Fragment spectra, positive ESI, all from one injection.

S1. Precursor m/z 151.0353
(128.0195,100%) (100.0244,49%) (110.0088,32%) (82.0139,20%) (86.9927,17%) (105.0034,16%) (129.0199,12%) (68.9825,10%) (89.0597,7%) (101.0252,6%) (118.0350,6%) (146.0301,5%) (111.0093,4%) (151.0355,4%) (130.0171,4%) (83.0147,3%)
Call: Probably not a sample metabolite as such: magnesium adduct ion, MgC5H7N2O2+. Confidence 0.79. Eluted at 251 s.

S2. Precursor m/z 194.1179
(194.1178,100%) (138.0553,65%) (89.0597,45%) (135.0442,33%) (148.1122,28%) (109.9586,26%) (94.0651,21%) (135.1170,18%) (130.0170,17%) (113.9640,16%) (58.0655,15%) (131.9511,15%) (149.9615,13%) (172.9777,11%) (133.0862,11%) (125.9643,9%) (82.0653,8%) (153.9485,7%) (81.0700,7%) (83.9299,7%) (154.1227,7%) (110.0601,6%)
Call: Neutral losses: CH2O2 to 148.1122, C4H8 to 138.0553, C3H9N to 135.0442. Likely formula C11H15NO2 ([M+H]+, ion C11H16NO2+). Confidence 0.73. Eluted at 251 s.

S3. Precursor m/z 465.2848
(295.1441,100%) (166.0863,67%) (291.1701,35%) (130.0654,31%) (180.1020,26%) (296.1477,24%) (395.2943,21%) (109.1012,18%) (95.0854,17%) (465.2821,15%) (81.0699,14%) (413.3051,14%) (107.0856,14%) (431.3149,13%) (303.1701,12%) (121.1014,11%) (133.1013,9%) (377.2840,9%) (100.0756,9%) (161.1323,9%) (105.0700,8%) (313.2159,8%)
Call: By mass alone: 130.0654 C9H8N+, 109.1012 C8H13+, 95.0854 C7H11+. Commonly read as 130.0654 (indole methylene), though other structures fit. No confident formula. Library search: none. Eluted at 252 s.

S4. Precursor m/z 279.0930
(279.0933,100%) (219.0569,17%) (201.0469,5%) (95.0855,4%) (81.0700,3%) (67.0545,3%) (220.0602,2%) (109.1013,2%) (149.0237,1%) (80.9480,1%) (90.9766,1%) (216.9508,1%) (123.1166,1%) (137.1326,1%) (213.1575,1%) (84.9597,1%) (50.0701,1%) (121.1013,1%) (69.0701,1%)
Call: Neutral losses: C6H6 to 201.0469. Tentative composition C18H16OP+. Eluted at 253 s.

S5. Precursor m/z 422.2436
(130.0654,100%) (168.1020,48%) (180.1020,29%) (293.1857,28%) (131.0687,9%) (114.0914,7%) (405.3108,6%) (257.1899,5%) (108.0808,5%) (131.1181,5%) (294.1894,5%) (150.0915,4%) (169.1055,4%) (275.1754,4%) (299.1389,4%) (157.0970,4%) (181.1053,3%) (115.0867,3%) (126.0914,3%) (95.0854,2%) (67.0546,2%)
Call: Likely formula C25H31N3O3 ([M+H]+, ion C25H32N3O3+). Confidence 0.89. Eluted at 255 s.

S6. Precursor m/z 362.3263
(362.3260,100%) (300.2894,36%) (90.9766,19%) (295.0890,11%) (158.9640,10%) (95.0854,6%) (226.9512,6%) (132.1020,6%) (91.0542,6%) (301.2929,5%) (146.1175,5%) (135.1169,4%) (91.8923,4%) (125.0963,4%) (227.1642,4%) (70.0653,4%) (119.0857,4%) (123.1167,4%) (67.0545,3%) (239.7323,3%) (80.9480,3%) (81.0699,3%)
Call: Tentative composition C20H44NO4+. Confidence 0.71. Eluted at 259 s.
Structure candidates for C20H43NO4 [M+H]+, most likely first: CCCCCCCCCCCCN(CCOCCO)CCOCCO: 49%; other: 51%

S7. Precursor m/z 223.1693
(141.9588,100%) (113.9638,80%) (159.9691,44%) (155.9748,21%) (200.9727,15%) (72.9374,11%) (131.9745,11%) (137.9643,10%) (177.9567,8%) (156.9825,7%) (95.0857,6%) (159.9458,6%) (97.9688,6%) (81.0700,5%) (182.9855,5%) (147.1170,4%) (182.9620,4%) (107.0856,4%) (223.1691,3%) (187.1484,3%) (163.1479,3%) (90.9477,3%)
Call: Likely formula C14H22O2 ([M+H]+, ion C14H23O2+). Some main peaks are unassigned, so the spectrum may be mixed. Eluted at 260 s.

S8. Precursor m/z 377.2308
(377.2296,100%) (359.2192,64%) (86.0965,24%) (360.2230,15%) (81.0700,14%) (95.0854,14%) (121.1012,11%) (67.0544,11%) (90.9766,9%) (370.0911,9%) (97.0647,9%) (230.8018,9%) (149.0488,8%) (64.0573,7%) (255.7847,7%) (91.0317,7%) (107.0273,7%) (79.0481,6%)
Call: By mass alone: 95.0854 C7H11+, 86.0965 C5H12N+, 81.0700 C6H9+. Commonly read as 86.0965 (leucine or isoleucine immonium), though other structures fit. No confident formula. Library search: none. Eluted at 261 s.

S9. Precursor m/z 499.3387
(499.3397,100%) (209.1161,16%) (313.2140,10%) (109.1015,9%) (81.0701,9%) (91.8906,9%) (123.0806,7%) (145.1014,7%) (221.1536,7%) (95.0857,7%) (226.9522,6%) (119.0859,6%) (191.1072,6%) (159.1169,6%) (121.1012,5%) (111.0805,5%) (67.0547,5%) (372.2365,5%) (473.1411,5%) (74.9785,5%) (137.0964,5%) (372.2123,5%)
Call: By mass alone: 123.0806 C8H11O+, 109.1015 C8H13+, 81.0701 C6H9+. No confident formula. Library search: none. Eluted at 262 s.

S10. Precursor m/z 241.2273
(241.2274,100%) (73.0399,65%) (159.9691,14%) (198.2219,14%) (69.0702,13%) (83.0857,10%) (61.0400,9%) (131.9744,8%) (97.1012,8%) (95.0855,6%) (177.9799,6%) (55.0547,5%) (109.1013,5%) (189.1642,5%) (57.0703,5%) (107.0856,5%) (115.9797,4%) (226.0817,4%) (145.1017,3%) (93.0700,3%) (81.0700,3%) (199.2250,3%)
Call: Neutral losses: HNCO to 198.2219. Likely formula C14H28N2O ([M+H]+, ion C14H29N2O+). Confidence 0.87. Eluted at 263 s.
Structure candidates for C14H28N2O [M+H]+, most likely first: 5,5-dipentyl-1,3-diazinan-2-one, CCCCCC1(CCCCC)CNC(=O)NC1: 8%; 4-undecylimidazolidin-2-one, CCCCCCCCCCCC1CNC(=O)N1: 8%; other: 84%

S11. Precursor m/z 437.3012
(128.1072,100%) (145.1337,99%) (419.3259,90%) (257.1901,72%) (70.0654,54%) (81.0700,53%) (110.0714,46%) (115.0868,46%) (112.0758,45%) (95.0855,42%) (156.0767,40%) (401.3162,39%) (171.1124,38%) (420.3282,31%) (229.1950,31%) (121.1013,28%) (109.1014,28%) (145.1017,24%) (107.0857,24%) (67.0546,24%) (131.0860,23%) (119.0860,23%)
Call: Tentative composition C24H41N2O5+. Confidence 0.77. Eluted at 264 s.

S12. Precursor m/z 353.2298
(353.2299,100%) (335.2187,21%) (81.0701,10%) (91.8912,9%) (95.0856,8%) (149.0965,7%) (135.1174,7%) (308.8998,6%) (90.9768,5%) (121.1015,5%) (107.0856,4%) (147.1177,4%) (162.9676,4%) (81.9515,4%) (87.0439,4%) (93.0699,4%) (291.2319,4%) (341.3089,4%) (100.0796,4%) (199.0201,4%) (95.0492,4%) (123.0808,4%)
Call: Neutral losses: H2O to 335.2187. Tentative composition C18H34NaO5+. A better scan would help confirm this. Confidence 0.74. Eluted at 265 s.

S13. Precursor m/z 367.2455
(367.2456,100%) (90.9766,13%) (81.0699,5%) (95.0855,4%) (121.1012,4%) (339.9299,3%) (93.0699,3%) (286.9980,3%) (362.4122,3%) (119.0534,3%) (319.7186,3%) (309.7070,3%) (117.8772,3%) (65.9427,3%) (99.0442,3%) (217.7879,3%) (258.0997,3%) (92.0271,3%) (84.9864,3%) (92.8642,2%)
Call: Tentative composition C19H36NaO5+. Another ion of the same compound would help confirm this. Eluted at 265 s.

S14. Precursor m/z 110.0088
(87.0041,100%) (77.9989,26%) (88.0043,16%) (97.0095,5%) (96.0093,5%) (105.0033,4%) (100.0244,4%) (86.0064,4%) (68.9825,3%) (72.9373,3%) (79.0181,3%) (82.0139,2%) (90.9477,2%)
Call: Probably not a sample metabolite as such: magnesium adduct ion, MgC3H4NO2+. Confidence 0.94. Eluted at 266 s.

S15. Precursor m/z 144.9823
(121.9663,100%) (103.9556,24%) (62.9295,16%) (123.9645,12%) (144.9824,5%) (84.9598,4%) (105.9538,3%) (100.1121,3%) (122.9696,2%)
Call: Likely inorganic or metal-containing ion. Confidence 0.80. Eluted at 267 s.

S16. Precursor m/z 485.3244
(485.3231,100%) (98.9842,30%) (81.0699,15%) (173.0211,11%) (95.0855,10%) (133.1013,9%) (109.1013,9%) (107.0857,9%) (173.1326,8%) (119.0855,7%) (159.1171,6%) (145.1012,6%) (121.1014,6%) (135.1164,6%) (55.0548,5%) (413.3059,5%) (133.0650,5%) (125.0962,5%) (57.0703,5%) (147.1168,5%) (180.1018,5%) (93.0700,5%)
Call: By mass alone: 133.1013 C10H13+, 95.0855 C7H11+, 81.0699 C6H9+. No confident formula. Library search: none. Eluted at 268 s.

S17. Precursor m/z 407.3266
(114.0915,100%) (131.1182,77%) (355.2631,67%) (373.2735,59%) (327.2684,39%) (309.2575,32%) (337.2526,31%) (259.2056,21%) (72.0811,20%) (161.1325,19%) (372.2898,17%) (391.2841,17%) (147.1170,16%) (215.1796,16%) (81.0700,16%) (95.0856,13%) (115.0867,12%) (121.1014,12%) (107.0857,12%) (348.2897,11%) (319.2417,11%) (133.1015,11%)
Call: Neutral losses: H2O + NH3 to 372.2898. Tentative composition C24H43N2O3+. A better scan would help confirm this. Confidence 0.90. Eluted at 270 s.

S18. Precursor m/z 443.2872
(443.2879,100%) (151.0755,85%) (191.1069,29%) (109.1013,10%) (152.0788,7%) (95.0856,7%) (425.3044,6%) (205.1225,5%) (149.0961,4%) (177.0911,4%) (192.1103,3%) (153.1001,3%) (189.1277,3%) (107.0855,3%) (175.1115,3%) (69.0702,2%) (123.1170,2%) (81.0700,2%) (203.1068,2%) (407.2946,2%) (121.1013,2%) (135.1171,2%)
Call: Likely formula C24H40N2O4 ([M+Na]+, ion C24H40N2NaO4+). Another ion of the same compound would help confirm this. Confidence 0.75. Eluted at 271 s.

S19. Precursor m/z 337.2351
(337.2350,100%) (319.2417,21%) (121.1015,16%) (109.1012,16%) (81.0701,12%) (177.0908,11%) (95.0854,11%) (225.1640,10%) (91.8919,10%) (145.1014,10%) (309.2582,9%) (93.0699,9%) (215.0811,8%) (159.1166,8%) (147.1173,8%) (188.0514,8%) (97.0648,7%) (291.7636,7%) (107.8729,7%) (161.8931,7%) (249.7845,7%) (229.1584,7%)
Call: Ion formula C18H34NaO4+; adduct and structure open. Another ion of the same compound would help confirm this. Eluted at 271 s.

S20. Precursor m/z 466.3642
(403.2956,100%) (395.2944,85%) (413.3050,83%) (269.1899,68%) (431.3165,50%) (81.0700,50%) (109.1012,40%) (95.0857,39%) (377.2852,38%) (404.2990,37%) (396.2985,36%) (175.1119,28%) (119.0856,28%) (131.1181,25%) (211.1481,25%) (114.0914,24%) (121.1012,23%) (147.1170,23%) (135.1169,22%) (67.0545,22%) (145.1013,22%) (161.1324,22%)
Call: By mass alone: 109.1012 C8H13+, 95.0857 C7H11+, 81.0700 C6H9+. Tentative formulas, best first: C26H48N3O4+ (score 0.16, explains 78%). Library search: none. Eluted at 273 s.

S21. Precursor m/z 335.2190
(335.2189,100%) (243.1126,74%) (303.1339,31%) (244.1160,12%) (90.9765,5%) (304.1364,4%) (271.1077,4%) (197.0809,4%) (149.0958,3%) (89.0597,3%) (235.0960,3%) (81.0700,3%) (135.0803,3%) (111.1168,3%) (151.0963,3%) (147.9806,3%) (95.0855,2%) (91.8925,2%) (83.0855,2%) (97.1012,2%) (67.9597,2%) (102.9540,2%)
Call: Tentative composition C18H32NaO4+. A better scan would help confirm this. Some main peaks are unassigned, so the spectrum may be mixed. Eluted at 274 s.

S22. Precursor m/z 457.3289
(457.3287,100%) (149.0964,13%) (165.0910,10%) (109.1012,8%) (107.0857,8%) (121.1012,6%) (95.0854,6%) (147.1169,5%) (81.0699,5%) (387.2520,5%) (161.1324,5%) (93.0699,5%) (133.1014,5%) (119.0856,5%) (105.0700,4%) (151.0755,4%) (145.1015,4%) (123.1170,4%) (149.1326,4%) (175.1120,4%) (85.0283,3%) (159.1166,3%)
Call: Tentative composition C27H46NaO4+. Another ion of the same compound would help confirm this. Confidence 0.77. Eluted at 274 s.

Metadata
Source: Homo sapiens
Instrument: Q Exactive
Preparation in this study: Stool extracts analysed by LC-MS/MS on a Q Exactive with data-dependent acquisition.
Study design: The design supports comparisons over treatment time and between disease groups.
Time: week 2
Material: feces
Clinical group: Crohn's disease
Study: Untargeted Metabolomics Samples UCSD
